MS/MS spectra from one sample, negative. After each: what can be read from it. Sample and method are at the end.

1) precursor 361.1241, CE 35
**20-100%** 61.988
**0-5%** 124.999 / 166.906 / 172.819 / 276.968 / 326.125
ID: Tentative formulas, best first: C14H21N2O9- (score 0.28, explains 58%). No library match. Eluted at 0.3 min.

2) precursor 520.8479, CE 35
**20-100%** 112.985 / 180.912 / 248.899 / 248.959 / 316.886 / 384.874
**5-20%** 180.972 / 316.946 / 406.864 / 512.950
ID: Likely inorganic or metal-containing ion. The spectrum may be mixed. Eluted at 0.3 min.

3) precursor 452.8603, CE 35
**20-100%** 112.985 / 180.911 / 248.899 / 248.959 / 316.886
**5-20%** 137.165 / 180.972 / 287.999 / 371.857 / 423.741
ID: Likely inorganic or metal-containing ion. The spectrum may be mixed. Eluted at 0.2 min.

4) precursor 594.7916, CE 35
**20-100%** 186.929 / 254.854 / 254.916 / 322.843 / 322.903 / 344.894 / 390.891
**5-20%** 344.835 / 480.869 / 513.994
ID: Likely inorganic or metal-containing ion. The spectrum may be mixed. Eluted at 0.3 min.

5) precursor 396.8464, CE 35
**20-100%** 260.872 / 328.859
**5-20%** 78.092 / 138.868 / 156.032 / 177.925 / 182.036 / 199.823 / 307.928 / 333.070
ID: Likely inorganic or metal-containing ion. Eluted at 0.3 min.

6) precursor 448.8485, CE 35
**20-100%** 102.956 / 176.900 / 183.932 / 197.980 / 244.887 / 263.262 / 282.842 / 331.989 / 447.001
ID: Likely inorganic or metal-containing ion. The spectrum may be mixed. Eluted at 0.3 min.

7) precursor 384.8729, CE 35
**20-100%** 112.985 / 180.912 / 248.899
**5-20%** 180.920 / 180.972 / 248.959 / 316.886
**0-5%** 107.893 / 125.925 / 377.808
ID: Likely inorganic or metal-containing ion. The spectrum may be mixed. Eluted at 0.2 min.

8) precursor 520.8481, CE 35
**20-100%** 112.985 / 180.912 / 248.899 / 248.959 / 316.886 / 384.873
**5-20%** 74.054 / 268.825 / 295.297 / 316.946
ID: Likely inorganic or metal-containing ion. The spectrum may be mixed. Eluted at 0.3 min.

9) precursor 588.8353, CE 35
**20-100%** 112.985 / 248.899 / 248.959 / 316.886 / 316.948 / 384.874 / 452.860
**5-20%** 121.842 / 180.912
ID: Likely inorganic or metal-containing ion. The spectrum may be mixed. Eluted at 0.2 min.

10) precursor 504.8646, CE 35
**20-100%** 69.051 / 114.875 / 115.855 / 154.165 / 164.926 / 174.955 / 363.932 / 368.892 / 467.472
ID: Likely inorganic or metal-containing ion. Eluted at 0.3 min.

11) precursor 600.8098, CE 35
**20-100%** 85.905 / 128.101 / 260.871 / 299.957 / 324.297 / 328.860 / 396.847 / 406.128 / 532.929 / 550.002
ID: Likely inorganic or metal-containing ion. The spectrum may be mixed. Eluted at 0.3 min.

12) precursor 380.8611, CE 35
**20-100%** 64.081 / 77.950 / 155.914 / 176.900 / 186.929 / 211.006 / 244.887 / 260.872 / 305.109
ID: Likely inorganic or metal-containing ion. The spectrum may be mixed. Eluted at 0.2 min.

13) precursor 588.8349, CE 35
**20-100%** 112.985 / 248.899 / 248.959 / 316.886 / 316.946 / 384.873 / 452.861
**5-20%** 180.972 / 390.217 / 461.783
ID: Likely inorganic or metal-containing ion. The spectrum may be mixed. Eluted at 0.3 min.

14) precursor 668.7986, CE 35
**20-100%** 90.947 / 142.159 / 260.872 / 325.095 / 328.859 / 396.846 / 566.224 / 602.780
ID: Likely inorganic or metal-containing ion. Eluted at 0.3 min.

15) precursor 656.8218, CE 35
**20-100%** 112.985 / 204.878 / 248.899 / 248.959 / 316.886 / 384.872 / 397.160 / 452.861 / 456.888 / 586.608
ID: Likely inorganic or metal-containing ion. Eluted at 0.2 min.

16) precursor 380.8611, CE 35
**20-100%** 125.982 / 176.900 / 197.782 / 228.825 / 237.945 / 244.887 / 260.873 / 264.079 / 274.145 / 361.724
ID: Likely inorganic or metal-containing ion. The spectrum may be mixed. Eluted at 0.2 min.

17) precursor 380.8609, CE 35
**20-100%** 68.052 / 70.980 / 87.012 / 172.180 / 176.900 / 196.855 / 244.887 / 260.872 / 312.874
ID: Likely inorganic or metal-containing ion. A better scan would help confirm this. The spectrum may be mixed. Eluted at 0.3 min.

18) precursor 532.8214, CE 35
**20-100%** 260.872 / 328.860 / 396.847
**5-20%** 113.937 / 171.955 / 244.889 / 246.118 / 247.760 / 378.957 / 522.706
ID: Likely inorganic or metal-containing ion. A better scan would help confirm this. Eluted at 0.3 min.

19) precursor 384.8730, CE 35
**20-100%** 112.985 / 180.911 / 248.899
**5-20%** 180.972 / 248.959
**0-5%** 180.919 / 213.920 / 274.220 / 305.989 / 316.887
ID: Likely inorganic or metal-containing ion. The spectrum may be mixed. Eluted at 0.3 min.

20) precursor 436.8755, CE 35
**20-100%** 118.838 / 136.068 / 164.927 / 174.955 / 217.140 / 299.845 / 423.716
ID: Likely inorganic or metal-containing ion. The spectrum may be mixed. Eluted at 0.3 min.

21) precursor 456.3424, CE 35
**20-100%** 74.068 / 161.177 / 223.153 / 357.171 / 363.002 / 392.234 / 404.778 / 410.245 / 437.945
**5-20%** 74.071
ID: No formula scored well. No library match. The spectrum may be mixed. Eluted at 0.3 min.

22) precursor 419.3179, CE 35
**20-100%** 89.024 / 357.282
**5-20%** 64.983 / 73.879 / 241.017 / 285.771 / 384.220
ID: Tentative formulas, best first: C26H43O4- (score 0.34, explains 44%). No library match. Eluted at 0.2 min.

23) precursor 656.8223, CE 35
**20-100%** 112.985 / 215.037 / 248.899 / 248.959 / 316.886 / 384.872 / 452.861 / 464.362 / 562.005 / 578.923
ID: Likely inorganic or metal-containing ion. The spectrum may be mixed. Eluted at 0.3 min.

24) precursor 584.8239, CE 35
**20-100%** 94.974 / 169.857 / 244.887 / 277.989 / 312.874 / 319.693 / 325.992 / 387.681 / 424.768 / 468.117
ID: Likely inorganic or metal-containing ion. Eluted at 0.2 min.

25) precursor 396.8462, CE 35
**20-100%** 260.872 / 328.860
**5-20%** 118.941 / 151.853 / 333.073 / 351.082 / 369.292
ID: Likely inorganic or metal-containing ion. Eluted at 0.2 min.

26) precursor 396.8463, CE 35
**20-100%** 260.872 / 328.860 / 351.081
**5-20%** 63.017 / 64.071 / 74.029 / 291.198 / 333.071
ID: Likely inorganic or metal-containing ion. The spectrum may be mixed. Eluted at 0.3 min.

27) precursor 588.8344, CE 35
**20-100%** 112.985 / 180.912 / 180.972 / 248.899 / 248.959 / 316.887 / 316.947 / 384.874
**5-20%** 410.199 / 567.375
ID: Likely inorganic or metal-containing ion. The spectrum may be mixed. Eluted at 0.3 min.

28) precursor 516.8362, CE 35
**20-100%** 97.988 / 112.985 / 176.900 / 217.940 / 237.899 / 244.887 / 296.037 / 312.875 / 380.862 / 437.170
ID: Likely inorganic or metal-containing ion. A better scan would help confirm this. The spectrum may be mixed. Eluted at 0.3 min.

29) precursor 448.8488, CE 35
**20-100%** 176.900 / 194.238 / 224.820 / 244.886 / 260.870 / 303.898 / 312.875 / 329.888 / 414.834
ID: Likely inorganic or metal-containing ion. The spectrum may be mixed. Eluted at 0.2 min.

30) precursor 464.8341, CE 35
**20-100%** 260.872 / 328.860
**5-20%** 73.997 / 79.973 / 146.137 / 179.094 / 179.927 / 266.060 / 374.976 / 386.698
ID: Likely inorganic or metal-containing ion. Eluted at 0.3 min.

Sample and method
Organism or sample type: Homo sapiens
Instrument: Obitrap ID-X Tribrid
Clinical group: deceased body donor
Decomposition stage: Skeletonised
Time: 790 days post-mortem
Method: HILIC, negative ESI, metabolomics
Material: tibial bone
Data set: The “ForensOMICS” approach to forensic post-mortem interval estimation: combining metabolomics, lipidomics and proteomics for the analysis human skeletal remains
